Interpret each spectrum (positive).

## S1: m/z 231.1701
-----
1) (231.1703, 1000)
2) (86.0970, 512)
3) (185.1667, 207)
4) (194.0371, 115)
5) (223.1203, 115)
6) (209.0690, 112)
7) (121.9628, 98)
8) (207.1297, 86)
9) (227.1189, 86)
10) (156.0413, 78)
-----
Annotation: Likely formula C11H22N2O3 ([M+H]+, ion C11H23N2O3+). Retention time: 92 s.

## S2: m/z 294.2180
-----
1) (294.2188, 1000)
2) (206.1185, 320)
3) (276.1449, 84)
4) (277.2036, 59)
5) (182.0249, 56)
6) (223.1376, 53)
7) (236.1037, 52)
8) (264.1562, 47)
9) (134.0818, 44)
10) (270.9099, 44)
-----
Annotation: Best ion formula, uncertain: C16H28N3O2+. A better scan would help confirm this. Retention time: 37 s.

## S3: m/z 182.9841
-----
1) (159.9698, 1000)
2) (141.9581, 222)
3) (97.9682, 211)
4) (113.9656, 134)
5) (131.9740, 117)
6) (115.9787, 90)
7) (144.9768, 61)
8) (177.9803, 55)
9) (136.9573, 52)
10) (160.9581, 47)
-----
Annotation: Reads as inorganic or metal-containing ion. Retention time: 66 s.

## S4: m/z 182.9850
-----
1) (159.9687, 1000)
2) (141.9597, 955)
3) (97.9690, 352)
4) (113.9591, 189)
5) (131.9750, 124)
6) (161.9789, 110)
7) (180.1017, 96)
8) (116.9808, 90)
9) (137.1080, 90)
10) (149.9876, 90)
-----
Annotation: Reads as inorganic or metal-containing ion. Retention time: 70 s.

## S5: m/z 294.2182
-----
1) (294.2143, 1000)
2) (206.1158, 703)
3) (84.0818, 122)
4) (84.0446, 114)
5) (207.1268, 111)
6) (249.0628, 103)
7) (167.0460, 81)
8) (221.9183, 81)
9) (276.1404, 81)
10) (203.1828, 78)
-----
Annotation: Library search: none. No formula scored well. Low-mass fragments fit 84.0818 C5H10N+, 84.0446 C4H6NO+. Often a marker: 84.0818 (lysine or pipecolate immonium), 84.0446 (glutamate or glutamine fragment); isomers are possible. Retention time: 36 s.

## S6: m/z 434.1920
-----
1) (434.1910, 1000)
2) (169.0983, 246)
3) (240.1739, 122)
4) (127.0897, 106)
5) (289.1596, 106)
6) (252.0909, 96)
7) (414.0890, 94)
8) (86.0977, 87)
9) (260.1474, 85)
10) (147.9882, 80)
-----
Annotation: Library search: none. No formula scored well. Low-mass fragments fit 86.0977 C5H12N+. Often a marker: 86.0977 (leucine or isoleucine immonium); isomers are possible. Retention time: 45 s.

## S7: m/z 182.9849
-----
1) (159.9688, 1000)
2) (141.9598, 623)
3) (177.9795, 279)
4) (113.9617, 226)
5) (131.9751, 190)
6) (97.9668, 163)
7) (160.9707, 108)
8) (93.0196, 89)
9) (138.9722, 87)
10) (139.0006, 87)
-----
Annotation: Reads as inorganic or metal-containing ion. Retention time: 37 s.

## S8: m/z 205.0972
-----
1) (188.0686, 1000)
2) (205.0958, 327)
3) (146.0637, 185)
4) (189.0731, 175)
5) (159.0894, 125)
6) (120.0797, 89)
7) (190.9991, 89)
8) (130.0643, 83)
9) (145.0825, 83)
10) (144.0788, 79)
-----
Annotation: The ion is C11H13N2O2+. A better scan would help confirm this. Retention time: 91 s.

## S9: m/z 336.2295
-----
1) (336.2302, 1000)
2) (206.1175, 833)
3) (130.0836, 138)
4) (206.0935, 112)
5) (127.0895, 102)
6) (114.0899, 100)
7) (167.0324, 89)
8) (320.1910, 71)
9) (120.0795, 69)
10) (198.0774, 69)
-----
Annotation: Likely formula C18H29N3O3 ([M+H]+, ion C18H30N3O3+). A better scan would help confirm this. Retention time: 99 s.
Fragment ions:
  m/z 167.0324 C6H5N3O3+•
  m/z 206.0935 C10H12N3O2+ (C8H18O lost)
  m/z 206.1175 C12H16NO2+ (C6H14N2O lost)
  m/z 336.2302 C18H30N3O3+ (precursor)
Ranked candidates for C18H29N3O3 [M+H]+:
  CC(=O)NCCCCNCCCNC(=O)CCc1ccc(O)cc1 (in silico), p=20%
  other, p=80%

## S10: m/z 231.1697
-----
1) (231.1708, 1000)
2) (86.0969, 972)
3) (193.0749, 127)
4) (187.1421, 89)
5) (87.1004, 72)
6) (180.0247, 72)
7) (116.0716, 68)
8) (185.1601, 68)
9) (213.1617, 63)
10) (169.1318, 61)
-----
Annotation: Likely formula C11H22N2O3 ([M+H]+, ion C11H23N2O3+). A better scan would help confirm this. Retention time: 82 s.
Fragment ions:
  m/z 86.0969 C5H12N+ (C6H11NO3 lost)
  m/z 116.0716 C5H10NO2+ (C6H13NO lost)
  m/z 213.1617 C11H21N2O2+ (H2O lost)
  m/z 231.1708 C11H23N2O3+ (precursor)
Ranked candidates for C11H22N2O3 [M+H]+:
  CCCCNCC(=O)NC(C(=O)O)C(C)C, p=30%
  Leucylvaline, CC(C)CC(N)C(=O)NC(C(=O)O)C(C)C, p=11%
  H-Ile-Val-OH, CCC(C)C(N)C(=O)NC(C(=O)O)C(C)C, p=6%
  Valylleucine, CC(C)CC(NC(=O)C(N)C(C)C)C(=O)O, p=4%
  other, p=49%

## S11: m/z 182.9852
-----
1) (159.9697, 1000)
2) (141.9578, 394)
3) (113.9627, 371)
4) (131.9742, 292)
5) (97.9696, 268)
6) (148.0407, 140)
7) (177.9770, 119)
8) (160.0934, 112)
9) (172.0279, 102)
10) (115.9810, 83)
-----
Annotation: Reads as inorganic or metal-containing ion. Retention time: 36 s.

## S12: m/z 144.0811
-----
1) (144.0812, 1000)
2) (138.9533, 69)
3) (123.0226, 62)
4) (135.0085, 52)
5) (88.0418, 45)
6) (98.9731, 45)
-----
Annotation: Best ion formula, uncertain: C10H10N+. Retention time: 99 s.

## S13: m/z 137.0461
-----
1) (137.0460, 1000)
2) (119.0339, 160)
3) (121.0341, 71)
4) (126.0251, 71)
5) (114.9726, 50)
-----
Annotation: The ion is C5H5N4O+. A better scan would help confirm this. Retention time: 37 s.

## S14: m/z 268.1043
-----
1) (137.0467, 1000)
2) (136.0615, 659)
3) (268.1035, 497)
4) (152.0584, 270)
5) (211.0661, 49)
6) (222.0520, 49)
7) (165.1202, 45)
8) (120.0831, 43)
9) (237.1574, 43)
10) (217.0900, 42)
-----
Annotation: Likely Adenosine, Nc1ncnc2c1ncn2C1OC(CO)C(O)C1O (C10H13N5O4, [M+H]+). A better scan would help confirm this. Retention time: 34 s.
Fragment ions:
  m/z 136.0615 C5H6N5+ protonated adenine
  m/z 137.0467 C5H5N4O+ (C5H9NO3 lost)
  m/z 152.0584 C7H8N2O2+•
  m/z 222.0520 C9H8N3O4+ (CH6N2 lost)
  m/z 268.1035 C10H14N5O4+ (precursor)
Ranked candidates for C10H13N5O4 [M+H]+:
  Adenosine, Nc1ncnc2c1ncn2C1OC(CO)C(O)C1O, p=76%
  other, p=24%

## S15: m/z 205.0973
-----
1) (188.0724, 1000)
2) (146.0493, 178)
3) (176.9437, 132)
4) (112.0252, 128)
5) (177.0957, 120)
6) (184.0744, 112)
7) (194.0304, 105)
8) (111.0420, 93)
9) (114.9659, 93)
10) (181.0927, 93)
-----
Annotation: Likely formula C11H12N2O2 ([M+H]+, ion C11H13N2O2+). Retention time: 78 s.
Fragment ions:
  m/z 188.0724 C11H10NO2+ (NH3 lost)
Ranked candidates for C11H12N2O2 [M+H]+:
  Tryptophan, NC(Cc1c[nH]c2ccccc12)C(=O)O, p=16%
  other, p=84%

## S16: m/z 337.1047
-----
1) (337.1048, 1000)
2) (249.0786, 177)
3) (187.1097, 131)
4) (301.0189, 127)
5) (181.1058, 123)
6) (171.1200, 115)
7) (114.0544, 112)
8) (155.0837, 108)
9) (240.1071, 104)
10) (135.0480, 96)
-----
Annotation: Best ion formula, uncertain: C18H18NaO5+. Retention time: 78 s.

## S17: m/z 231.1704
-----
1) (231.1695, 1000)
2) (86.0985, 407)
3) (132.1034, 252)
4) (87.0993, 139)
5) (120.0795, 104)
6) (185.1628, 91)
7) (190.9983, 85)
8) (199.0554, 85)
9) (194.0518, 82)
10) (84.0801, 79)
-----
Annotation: Likely formula C11H22N2O3 ([M+H]+, ion C11H23N2O3+). Retention time: 80 s.

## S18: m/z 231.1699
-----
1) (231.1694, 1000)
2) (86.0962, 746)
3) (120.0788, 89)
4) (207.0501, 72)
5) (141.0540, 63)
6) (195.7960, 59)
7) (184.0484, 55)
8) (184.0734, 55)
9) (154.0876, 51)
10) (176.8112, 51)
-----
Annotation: [M+H]+ of C11H22N2O3; probably ValylIsoleucine, CCC(C)C(NC(=O)C(N)C(C)C)C(=O)O or a near isomer. A better scan would help confirm this. Retention time: 81 s.
Fragment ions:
  m/z 86.0962 C5H12N+ (C6H11NO3 lost)
  m/z 154.0876 C8H12NO2+ (C3H11NO lost)
  m/z 231.1694 C11H23N2O3+ (precursor)

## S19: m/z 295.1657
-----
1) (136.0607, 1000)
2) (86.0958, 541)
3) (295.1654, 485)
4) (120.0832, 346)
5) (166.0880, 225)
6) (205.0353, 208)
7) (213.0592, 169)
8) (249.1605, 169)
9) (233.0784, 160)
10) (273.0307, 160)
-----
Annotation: Best ion formula, uncertain: C15H23N2O4+. Some main peaks are unassigned, so the spectrum may be mixed. Retention time: 100 s.

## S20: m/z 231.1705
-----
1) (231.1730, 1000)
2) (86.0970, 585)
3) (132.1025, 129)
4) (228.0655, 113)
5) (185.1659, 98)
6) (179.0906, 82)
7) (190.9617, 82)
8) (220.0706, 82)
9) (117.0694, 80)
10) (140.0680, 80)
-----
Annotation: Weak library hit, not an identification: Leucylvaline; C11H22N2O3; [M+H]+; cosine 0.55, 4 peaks. Ranked ion formulas (unconfirmed): C11H23N2O3+ 0.50. Top candidate: [M+H]+ of C11H22N2O3. Under C11H23N2O3+: main product ions: 185.1659 C10H21N2O+, 132.1025 C6H14NO2+, 117.0694 C9H9+, 86.0970 C5H12N+. Neutral losses: CH2O2 to 185.1659. Retention time: 79 s.

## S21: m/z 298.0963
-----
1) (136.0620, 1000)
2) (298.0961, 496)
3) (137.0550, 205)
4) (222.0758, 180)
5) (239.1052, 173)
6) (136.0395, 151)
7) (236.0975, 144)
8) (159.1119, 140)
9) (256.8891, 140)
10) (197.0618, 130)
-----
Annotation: [M+H]+ of C11H15N5O3S; best candidate, uncertain: 5'-methylthioadenosine, CSCC1OC(n2cnc3c(N)ncnc32)C(O)C1O. A better scan would help confirm this. Retention time: 94 s.
Fragment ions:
  m/z 136.0395 C7H6NO2+ (C4H10N4OS lost)
  m/z 136.0620 C5H6N5+ (C6H10O3S lost)
  m/z 197.0618 C8H11N3OS+•
  m/z 222.0758 C9H10N4O3+•
  m/z 236.0975 C10H14N5S+ (CH2O3 lost)
  m/z 298.0961 C11H16N5O3S+ (precursor)
Ranked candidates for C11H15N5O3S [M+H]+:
  5'-methylthioadenosine, CSCC1OC(n2cnc3c(N)ncnc32)C(O)C1O, p=60%
  other, p=40%

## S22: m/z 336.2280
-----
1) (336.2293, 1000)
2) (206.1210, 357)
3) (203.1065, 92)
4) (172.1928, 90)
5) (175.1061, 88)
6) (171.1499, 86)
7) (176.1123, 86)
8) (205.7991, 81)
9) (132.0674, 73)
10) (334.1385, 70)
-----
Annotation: The ion is C18H30N3O3+. A better scan would help confirm this. Retention time: 100 s.

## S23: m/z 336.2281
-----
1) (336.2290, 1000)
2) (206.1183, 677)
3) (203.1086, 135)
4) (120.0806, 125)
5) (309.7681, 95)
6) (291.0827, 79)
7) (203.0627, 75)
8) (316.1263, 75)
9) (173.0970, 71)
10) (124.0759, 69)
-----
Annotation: Likely formula C18H29N3O3 ([M+H]+, ion C18H30N3O3+). A better scan would help confirm this. Retention time: 101 s.
Fragment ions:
  m/z 120.0806 C8H10N+
  m/z 124.0759 C7H10NO+
  m/z 173.0970 C12H13O+ (C6H17N3O2 lost)
  m/z 203.1086 C13H15O2+ (C5H15N3O lost)
  m/z 206.1183 C12H16NO2+ (C6H14N2O lost)
  m/z 336.2290 C18H30N3O3+ (precursor)
Ranked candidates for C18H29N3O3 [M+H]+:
  CC(=O)NCCCCNCCCNC(=O)CCc1ccc(O)cc1 (in silico), p=20%
  other, p=80%

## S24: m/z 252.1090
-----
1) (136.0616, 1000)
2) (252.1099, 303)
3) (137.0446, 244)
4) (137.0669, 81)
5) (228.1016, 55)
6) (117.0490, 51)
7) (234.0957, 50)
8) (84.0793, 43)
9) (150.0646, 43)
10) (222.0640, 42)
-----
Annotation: Likely formula C10H13N5O3 ([M+H]+, ion C10H14N5O3+). A better scan would help confirm this. Retention time: 36 s.
Fragment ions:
  m/z 136.0616 C5H6N5+ (C5H8O3 lost)
  m/z 222.0640 C8H8N5O3+ (C2H6 lost)
  m/z 252.1099 C10H14N5O3+ (precursor)
Ranked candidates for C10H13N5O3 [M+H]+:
  cordycepin, Nc1ncnc2c1ncn2C1OC(CO)CC1O, p=23%
  5'-deoxyadenosine, CC1OC(n2cnc3c(N)ncnc32)C(O)C1O, p=6%
  Oxetanocin A, Nc1ncnc2c1ncn2C1OC(CO)C1CO, p=5%
  Deoxyadenosine, Nc1ncnc2c1ncn2C1CC(O)C(CO)O1, p=4%
  Nc1ncnc2c1ncn2C1OCC(CO)C1O, p=3%
  other, p=59%

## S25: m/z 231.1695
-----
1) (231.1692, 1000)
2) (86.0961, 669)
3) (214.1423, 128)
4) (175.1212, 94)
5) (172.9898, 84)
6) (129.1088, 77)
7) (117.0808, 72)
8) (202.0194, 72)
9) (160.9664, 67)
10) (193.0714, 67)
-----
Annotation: Best ion formula, uncertain: C11H23N2O3+. Retention time: 91 s.
Fragment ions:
  m/z 86.0961 C5H12N+ (C6H11NO3 lost)
  m/z 231.1692 C11H23N2O3+ (precursor)

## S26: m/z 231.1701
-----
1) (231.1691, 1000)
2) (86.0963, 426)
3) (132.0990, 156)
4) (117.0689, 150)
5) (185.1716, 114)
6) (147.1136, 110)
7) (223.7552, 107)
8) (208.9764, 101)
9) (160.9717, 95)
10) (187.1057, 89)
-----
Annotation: Best ion formula, uncertain: C11H23N2O3+. Retention time: 90 s.

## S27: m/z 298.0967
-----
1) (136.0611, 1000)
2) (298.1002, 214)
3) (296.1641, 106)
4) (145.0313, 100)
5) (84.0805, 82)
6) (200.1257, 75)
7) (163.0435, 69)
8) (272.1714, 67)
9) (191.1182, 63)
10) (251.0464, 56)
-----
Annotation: [M+H]+ of C11H15N5O3S; best candidate, uncertain: 5'-methylthioadenosine, CSCC1OC(n2cnc3c(N)ncnc32)C(O)C1O. Likely class: 5'-deoxyribonucleosides. Retention time: 100 s.
Fragment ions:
  m/z 84.0805 C5H10N+
  m/z 136.0611 C5H6N5+ (C6H10O3S lost)
  m/z 145.0313 C6H9O2S+ (C5H7N5O lost)
  m/z 163.0435 C6H11O3S+ (C5H5N5 lost)
  m/z 298.1002 C11H16N5O3S+ (precursor)
Ranked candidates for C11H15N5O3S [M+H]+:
  5'-methylthioadenosine, CSCC1OC(n2cnc3c(N)ncnc32)C(O)C1O, p=57%
  CSC1C(O)C(CO)OC1n1cnc2c(N)ncnc21, p=9%
  CC1(n2cnc3c(N)ncnc32)OC(CO)C(O)C1S, p=6%
  other, p=28%

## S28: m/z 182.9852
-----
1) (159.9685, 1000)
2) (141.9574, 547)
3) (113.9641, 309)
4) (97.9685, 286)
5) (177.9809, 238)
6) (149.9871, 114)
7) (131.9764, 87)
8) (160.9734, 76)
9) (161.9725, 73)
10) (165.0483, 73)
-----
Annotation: Reads as inorganic or metal-containing ion. Retention time: 65 s.

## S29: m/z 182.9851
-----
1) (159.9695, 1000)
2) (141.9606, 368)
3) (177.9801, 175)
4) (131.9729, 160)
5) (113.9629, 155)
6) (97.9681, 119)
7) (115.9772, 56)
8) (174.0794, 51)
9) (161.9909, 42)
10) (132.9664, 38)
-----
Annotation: Reads as inorganic or metal-containing ion. Retention time: 68 s.

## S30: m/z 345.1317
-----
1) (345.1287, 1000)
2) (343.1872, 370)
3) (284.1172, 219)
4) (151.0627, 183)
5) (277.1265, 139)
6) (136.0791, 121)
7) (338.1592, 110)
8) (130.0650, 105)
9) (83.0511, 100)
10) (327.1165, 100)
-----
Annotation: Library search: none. No formula scored well. Low-mass fragments fit 130.0650 C9H8N+. Often a marker: 130.0650 (indole methylene); isomers are possible. Retention time: 97 s.

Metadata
Species: Mus musculus
Instrument: maXis
Preparation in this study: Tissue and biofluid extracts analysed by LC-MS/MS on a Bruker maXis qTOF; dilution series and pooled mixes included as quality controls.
Run details: material: cecum
Study: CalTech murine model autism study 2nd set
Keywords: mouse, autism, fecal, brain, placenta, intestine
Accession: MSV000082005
